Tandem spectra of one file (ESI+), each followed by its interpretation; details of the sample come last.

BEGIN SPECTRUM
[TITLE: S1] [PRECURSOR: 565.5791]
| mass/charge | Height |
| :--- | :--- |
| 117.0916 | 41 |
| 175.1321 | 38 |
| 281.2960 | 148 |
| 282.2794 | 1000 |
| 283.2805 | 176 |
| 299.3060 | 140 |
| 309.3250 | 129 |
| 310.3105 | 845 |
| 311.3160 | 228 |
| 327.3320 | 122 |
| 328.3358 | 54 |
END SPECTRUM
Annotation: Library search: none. Candidate ion formulas, none certain: C35H73N4O+ 0.12. RT = 547 s

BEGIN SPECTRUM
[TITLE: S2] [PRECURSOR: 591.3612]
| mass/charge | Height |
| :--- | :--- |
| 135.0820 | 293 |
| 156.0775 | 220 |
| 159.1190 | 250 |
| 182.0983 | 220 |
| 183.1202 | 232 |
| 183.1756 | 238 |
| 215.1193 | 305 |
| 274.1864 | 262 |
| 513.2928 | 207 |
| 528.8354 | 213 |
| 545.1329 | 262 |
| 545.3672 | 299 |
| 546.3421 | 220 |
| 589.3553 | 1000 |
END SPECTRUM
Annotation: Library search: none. Formula: undetermined. RT = 318 s

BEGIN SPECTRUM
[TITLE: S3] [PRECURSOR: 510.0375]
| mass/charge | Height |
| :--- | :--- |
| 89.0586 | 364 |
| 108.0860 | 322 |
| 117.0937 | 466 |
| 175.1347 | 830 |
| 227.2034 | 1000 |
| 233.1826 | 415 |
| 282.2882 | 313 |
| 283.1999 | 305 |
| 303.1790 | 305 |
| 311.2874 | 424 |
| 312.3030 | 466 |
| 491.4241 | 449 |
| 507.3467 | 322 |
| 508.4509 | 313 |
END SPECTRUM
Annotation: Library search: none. Formula: undetermined. Small ions: 89.0586 C4H9O2+. Possible markers: 89.0586 (polyethylene glycol unit). RT = 513 s

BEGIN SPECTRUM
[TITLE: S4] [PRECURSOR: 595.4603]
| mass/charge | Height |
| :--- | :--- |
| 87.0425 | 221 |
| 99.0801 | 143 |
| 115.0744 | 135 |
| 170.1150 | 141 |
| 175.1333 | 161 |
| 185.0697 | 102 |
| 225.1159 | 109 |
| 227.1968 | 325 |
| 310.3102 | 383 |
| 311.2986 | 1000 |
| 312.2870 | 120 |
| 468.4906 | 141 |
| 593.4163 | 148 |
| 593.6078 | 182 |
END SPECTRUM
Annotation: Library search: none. Formula: undetermined. RT = 512 s

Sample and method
Organism or sample type: Homo sapiens
Instrument: maXis
Study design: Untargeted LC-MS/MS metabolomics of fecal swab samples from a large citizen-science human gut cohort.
Sample metadata: material: feces; extract: 90% ethanol, resuspended in 50% methanol; clinical group: unhealthy (not otherwise specified)
Study: AmericanGut3K dataset
MassIVE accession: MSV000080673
